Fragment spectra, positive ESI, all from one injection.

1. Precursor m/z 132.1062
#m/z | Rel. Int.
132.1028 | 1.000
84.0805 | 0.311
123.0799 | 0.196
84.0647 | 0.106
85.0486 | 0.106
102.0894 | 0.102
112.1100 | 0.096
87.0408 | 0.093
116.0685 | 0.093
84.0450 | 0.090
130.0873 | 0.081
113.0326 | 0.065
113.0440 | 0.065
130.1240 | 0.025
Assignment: No confident formula. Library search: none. tR 0.9 min.

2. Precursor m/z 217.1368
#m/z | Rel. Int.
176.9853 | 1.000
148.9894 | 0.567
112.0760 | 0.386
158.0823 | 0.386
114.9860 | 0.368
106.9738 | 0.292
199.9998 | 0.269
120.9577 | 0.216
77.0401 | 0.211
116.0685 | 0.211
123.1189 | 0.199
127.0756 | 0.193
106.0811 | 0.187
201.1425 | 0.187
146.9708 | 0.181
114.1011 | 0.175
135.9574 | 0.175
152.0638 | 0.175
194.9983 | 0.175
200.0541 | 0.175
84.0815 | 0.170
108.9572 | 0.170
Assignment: Fragments with one fitting formula: 114.1011 C5H12N3+, 84.0815 C5H10N+. No confident formula. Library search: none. tR 1.3 min.

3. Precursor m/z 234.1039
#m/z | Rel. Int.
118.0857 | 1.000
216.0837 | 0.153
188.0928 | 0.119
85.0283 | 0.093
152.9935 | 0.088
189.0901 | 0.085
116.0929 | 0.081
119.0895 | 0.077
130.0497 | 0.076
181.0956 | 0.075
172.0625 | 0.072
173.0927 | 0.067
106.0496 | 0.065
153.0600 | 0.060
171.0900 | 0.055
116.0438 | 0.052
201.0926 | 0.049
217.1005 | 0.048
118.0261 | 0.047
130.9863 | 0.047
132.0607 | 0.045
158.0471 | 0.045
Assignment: Fragments with one fitting formula: 106.0496 C3H8NO3+. No confident formula. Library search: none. tR 0.8 min.

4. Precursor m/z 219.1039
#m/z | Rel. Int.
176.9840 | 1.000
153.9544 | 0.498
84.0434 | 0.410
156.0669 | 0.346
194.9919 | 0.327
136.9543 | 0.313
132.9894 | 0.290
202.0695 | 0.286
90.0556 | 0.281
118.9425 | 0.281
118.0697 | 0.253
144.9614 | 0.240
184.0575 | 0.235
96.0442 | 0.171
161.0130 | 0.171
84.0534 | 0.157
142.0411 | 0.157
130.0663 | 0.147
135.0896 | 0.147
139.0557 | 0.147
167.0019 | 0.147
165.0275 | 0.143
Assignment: No confident formula. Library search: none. tR 1.2 min.

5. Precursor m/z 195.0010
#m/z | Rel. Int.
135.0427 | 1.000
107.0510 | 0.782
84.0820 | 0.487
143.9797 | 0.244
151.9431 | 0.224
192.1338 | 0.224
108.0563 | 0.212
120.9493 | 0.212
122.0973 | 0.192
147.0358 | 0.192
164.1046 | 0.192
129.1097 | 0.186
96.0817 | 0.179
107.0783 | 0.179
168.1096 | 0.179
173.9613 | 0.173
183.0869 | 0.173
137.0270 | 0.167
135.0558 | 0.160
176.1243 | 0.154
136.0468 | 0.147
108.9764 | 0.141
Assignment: No confident formula. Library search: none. tR 0.6 min.

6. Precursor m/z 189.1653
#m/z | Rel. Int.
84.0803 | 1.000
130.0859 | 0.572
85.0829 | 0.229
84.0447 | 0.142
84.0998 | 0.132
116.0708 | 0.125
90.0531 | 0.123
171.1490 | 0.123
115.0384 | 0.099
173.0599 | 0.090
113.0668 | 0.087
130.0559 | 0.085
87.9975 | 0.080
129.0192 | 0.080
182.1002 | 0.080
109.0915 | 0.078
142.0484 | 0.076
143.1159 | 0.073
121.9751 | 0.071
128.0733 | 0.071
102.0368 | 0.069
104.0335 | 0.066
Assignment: No confident formula. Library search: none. tR 0.7 min.

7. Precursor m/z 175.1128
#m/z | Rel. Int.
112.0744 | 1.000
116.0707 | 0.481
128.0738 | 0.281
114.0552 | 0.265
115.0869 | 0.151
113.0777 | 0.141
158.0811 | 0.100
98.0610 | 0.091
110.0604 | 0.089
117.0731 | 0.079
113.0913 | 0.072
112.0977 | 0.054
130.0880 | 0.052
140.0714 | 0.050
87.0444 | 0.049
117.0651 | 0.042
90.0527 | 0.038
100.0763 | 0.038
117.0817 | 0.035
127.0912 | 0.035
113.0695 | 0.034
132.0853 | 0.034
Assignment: No confident formula. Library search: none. tR 0.9 min.

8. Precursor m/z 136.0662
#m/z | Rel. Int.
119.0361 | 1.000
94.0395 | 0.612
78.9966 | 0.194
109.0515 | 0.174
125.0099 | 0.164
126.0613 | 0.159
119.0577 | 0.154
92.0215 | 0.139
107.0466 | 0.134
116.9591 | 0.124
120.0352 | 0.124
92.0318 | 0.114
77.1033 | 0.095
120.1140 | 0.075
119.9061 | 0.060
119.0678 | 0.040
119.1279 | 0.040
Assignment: Best ion formula, uncertain: C3H11N3OP+. May be an in-source fragment. tR 1.2 min.

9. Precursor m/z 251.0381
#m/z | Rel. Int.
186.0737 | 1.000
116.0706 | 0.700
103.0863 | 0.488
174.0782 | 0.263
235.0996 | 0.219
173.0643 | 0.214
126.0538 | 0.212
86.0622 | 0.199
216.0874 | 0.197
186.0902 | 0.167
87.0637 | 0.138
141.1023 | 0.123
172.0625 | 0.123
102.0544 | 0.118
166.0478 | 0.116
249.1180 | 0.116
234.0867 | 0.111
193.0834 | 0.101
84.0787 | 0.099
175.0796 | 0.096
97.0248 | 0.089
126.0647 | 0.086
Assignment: No confident formula. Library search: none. tR 0.7 min.

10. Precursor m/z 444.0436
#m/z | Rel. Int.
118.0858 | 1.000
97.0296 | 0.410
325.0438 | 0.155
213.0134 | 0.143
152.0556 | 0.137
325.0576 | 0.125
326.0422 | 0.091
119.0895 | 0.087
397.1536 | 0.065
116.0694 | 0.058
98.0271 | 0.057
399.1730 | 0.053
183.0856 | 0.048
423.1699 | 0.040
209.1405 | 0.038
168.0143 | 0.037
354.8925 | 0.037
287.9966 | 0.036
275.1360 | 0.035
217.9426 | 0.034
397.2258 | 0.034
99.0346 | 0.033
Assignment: Fragments with one fitting formula: 118.0858 C5H12NO2+, 116.0694 C5H10NO2+. Formula candidates: C15H19NNaO9S2+ 0.26. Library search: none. tR 1.1 min.

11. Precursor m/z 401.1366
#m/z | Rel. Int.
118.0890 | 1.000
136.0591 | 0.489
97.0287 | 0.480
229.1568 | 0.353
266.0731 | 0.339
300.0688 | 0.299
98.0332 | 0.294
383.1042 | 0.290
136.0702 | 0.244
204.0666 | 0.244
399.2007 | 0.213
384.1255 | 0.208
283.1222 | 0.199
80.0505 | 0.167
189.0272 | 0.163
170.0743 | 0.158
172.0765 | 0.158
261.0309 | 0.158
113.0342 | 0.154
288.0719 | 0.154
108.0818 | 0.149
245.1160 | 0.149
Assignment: Fragments with one fitting formula: 108.0818 C7H10N+, 98.0332 C3H4N3O+, 80.0505 C5H6N+. No confident formula. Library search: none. tR 1.1 min.

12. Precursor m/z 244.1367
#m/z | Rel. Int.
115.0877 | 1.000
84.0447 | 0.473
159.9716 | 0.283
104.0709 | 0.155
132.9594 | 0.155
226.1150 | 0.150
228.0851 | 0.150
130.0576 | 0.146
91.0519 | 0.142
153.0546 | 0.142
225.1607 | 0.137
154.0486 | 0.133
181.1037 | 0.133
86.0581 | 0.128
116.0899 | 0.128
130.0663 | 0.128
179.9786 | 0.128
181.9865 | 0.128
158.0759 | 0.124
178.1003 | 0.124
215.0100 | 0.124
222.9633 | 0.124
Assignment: Fragments with one fitting formula: 115.0877 C5H11N2O+, 104.0709 C4H10NO2+. No confident formula. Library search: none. tR 1.8 min.

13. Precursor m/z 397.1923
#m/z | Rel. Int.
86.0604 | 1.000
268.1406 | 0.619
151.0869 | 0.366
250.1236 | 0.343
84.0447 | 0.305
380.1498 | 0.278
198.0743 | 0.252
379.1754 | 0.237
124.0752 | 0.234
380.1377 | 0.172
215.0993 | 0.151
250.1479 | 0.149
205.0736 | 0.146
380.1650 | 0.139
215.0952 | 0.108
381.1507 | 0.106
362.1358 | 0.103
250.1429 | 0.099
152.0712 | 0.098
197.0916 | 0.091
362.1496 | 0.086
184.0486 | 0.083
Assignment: Neutral losses: NH3 to 380.1650, H2O to 379.1754. Fragments with one fitting formula: 86.0604 C4H8NO+. Formula candidates: C21H25N4O4+ 0.32. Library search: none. tR 1.6 min.

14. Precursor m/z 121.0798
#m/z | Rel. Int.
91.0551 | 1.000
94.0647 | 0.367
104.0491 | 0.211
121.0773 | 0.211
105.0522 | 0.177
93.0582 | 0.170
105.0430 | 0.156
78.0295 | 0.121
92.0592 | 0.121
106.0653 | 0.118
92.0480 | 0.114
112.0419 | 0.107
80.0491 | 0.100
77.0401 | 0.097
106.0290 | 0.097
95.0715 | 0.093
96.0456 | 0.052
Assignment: C7H9N2+; most likely C7H8N2 as [M+H]+. No structure assigned. tR 1.8 min.

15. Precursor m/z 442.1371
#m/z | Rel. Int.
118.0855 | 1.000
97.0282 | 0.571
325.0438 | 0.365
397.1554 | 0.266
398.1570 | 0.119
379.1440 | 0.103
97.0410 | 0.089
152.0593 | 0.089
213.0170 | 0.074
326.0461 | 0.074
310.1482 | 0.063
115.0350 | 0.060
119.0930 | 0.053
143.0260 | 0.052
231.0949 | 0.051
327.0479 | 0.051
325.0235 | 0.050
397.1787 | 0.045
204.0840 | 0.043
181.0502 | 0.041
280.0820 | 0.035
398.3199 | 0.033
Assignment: Fragments with one fitting formula: 118.0855 C5H12NO2+, 97.0410 C4H5N2O+. No confident formula. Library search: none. tR 1.1 min.
